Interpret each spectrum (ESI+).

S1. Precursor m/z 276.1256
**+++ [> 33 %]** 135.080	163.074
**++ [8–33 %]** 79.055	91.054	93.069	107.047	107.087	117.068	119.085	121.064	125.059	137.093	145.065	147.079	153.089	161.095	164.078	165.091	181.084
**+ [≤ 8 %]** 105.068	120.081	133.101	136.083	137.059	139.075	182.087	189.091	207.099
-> Ion formula probably C12H22NO4S+. RT = 2.7 min.
Peaks:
- 91.054 C7H7+
- 93.069 C7H9+
- 105.068 C8H9+
- 119.085 C9H11+
- 121.064 C8H9O+
- 125.059 C7H9O2+
- 133.101 C10H13+
- 135.080 C9H11O+
- 137.059 C8H9O2+
- 139.075 C8H11O2+
- 147.079 C10H11O+
- 161.095 C11H13O+
- 163.074 C10H11O2+
- 165.091 C10H13O2+
- 207.099 C12H15O3+

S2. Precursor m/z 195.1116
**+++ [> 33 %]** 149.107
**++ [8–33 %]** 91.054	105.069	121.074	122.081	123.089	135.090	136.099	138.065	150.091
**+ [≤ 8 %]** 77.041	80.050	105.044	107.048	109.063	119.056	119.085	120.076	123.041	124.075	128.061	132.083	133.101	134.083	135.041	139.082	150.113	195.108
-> Likely formula C10H14N2O2 ([M+H]+, ion C10H15N2O2+). A better scan would help confirm this. RT = 2.7 min.
Peaks:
- 80.050 C5H6N+
- 91.054 C7H7+
- 105.044 C6H5N2+
- 105.069 C8H9+
- 107.048 C7H7O+
- 119.085 C9H11+
- 124.075 C7H10NO+
- 135.090 C8H11N2+
- 149.107 C9H13N2+
- 150.091 C9H12NO+

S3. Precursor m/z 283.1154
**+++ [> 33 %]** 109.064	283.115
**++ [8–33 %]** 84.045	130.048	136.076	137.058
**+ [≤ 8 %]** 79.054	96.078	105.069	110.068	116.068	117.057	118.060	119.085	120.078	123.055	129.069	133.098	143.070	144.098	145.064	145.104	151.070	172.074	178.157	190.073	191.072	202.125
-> Ion formula probably C12H20NaO6+. Another ion of the same compound would help confirm this. RT = 2.8 min

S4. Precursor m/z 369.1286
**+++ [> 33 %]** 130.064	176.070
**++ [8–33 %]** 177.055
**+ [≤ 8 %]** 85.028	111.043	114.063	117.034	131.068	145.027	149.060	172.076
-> Likely formula C16H17NO8 ([M+NH4]+, ion C16H21N2O8+). RT = 2.8 min.
Peaks:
- 130.064 C9H8N+
- 145.027 C9H5O2+
- 176.070 C10H10NO2+
Structure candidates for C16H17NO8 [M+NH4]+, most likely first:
- Indolylacetylglucuronide, O=C(Cc1c[nH]c2ccccc12)OC1OC(C(=O)O)C(O)C(O)C1O: 13%
- O=C(O)Cc1cn(C2OC(C(=O)O)C(O)C(O)C2O)c2ccccc12 (in silico): 4%
- something else: 83%

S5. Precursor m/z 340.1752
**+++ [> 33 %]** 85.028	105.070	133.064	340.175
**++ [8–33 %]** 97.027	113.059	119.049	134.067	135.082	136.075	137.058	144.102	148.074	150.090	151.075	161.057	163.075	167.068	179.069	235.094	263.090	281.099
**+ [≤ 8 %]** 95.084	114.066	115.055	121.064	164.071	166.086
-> Tentatively the lipid CAR 10:4;O2 (C17H25NO6, [M+H]+). RT = 2.8 min.
Peaks:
- 85.028 C4H5O2+
- 95.084 C7H11+
- 97.027 C5H5O2+
- 105.070 C8H9+
- 113.059 C6H9O2+
- 119.049 C8H7O+
- 121.064 C8H9O+
- 133.064 C9H9O+
- 136.075 C8H10NO+
- 137.058 C8H9O2+
- 144.102 C7H14NO2+
- 148.074 C9H10NO+
- 150.090 C9H12NO+
- 151.075 C9H11O2+
- 163.075 C10H11O2+
- 166.086 C9H12NO2+
- 167.068 C9H11O3+
- 179.069 C10H11O3+
- 235.094 C13H15O4+
- 263.090 C14H15O5+
- 281.099 C14H17O6+
- 340.175 precursor

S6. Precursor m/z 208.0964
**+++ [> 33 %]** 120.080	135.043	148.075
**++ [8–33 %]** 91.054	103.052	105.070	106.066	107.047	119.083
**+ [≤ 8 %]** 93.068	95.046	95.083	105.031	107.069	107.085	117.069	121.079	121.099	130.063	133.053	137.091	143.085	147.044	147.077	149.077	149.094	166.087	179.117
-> Likely formula C11H13NO3 ([M+H]+, ion C11H14NO3+). RT = 2.9 min.
Peaks:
- 91.054 C7H7+
- 105.070 C8H9+
- 107.085 C8H11+
- 117.069 C9H9+
- 120.080 C8H10N+
- 135.043 C8H7O2+
- 147.044 C9H7O2+
- 148.075 C9H10NO+
- 149.094 C10H13O+

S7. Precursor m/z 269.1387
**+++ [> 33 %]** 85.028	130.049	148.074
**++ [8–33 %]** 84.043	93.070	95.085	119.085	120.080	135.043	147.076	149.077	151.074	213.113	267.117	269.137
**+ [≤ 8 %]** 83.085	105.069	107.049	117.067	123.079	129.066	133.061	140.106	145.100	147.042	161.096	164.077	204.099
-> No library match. No confident formula. Fragments with one fitting formula: 145.100 C11H13+, 120.080 C8H10N+, 119.085 C9H11+, 107.049 C7H7O+, 105.069 C8H9+, 95.085 C7H11+, 93.070 C7H9+, 85.028 C4H5O2+, 84.043 C4H6NO+, 83.085 C6H11+. Commonly read as 120.080 (phenylalanine immonium), though other structures fit. RT = 2.9 min

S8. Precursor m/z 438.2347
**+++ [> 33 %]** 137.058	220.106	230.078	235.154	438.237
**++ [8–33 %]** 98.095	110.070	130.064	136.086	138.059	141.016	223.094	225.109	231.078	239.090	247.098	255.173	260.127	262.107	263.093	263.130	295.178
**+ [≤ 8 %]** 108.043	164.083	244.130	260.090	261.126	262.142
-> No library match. No confident formula. Mass differences fit C8H13NO5 to 235.154. Fragments with one fitting formula: 130.064 C9H8N+, 98.095 C6H12N+. Commonly read as 130.064 (indole methylene), though other structures fit. RT = 3.0 min

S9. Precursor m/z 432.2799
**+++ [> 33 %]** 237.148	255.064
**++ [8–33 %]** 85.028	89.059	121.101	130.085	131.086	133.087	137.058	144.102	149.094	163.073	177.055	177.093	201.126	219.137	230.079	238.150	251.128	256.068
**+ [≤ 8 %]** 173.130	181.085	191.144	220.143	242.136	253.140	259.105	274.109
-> Composition C18H42NO10+; not identified further. A better scan would help confirm this. RT = 3.0 min

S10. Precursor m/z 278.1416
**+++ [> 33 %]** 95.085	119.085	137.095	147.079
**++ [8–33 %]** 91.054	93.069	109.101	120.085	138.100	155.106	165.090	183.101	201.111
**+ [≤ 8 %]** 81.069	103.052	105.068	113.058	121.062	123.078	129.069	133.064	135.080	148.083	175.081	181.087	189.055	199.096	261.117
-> Likely formula C12H20O4S ([M+NH4]+, ion C12H24NO4S+). RT = 3.0 min.
Peaks:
- 81.069 C6H9+
- 91.054 C7H7+
- 93.069 C7H9+
- 95.085 C7H11+
- 109.101 C8H13+
- 113.058 C6H9O2+
- 119.085 C9H11+
- 129.069 C10H9+
- 133.064 C9H9O+
- 135.080 C9H11O+
- 137.095 C9H13O+
- 147.079 C10H11O+
- 155.106 C9H15O2+
- 165.090 C10H13O2+
- 181.087 C7H17O3S+
- 183.101 C10H15O3+
- 199.096 C10H15O4+
- 201.111 C10H17O4+

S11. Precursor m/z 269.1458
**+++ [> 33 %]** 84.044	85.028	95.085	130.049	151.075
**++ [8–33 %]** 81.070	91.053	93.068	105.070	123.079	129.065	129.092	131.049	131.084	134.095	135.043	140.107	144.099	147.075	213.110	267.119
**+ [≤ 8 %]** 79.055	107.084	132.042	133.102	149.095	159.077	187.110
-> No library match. No confident formula. Fragments with one fitting formula: 147.075 C5H11N2O3+, 140.107 C8H14NO+, 130.049 C5H8NO3+, 129.065 C5H9N2O2+, 95.085 C7H11+, 85.028 C4H5O2+, 84.044 C4H6NO+, 81.070 C6H9+. Commonly read as 84.044 (glutamate or glutamine fragment), though other structures fit. RT = 3.0 min

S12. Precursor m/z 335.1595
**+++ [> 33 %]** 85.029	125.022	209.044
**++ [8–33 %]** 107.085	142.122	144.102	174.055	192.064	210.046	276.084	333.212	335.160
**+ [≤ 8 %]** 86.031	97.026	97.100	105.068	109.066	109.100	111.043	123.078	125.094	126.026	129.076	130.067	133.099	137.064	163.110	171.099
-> Ion formula probably C17H23N2O5+. RT = 3.0 min.
Peaks:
- 85.029 C4H5O2+
- 97.100 C7H13+
- 105.068 C8H9+
- 107.085 C8H11+
- 109.100 C8H13+
- 111.043 C6H7O2+
- 125.022 C6H5O3+
- 142.122 C8H16NO+
- 144.102 C7H14NO2+
- 192.064 C10H10NO3+
- 209.044 C10H9O5+
- 276.084 C14H14NO5+
- 335.160 precursor
Structure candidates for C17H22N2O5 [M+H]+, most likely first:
- C[N+](C)(C)CC(CC(=O)[O-])OC(=O)c1ccc(Cn2cccc2)o1 (in silico): 16%
- something else: 84%

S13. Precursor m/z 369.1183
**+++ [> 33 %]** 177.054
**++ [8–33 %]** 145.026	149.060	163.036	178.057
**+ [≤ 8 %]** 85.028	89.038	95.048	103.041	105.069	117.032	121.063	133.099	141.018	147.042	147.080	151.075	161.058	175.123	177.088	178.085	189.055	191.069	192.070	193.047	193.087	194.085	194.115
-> [M+H]+ of C17H20O9; probably 3-O-Feruloylquinic acid, COc1cc(C=CC(=O)OC2CC(O)(C(=O)O)CC(O)C2O)ccc1O or a near isomer. A better scan would help confirm this. RT = 3.0 min.
Peaks:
- 147.042 C9H7O2+
- 177.054 C10H9O3+
Structure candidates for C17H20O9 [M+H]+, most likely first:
- 3-O-Feruloylquinic acid, COc1cc(C=CC(=O)OC2CC(O)(C(=O)O)CC(O)C2O)ccc1O: 46%
- Methyl chlorogenate, COC(=O)C1(O)CC(O)C(O)C(OC(=O)C=Cc2ccc(O)c(O)c2)C1: 12%
- COc1ccc(C=CC(=O)OC2CC(O)(C(=O)O)CC(O)C2O)cc1O: 11%
- COc1ccc(C=CC(=O)OC2C(O)CC(O)(C(=O)O)CC2O)cc1O: 7%
- something else: 24%

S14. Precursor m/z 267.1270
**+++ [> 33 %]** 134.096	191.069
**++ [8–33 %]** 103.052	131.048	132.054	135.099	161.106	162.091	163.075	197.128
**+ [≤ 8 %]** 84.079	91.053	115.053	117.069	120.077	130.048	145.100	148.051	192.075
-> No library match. No confident formula. Fragments with one fitting formula: 161.106 C10H13N2+, 134.096 C9H12N+. RT = 3.2 min

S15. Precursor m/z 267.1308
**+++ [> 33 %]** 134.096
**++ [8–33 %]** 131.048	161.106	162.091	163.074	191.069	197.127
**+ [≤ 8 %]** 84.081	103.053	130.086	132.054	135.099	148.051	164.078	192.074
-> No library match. No confident formula. RT = 3.2 min

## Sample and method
Sample origin: Homo sapiens
Mass spectrometer: maXis
Study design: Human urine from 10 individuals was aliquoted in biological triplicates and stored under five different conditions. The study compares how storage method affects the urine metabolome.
Sample metadata: treatment: flash freeze; material: urine
Data set: Urine Storage Study 5.16.22
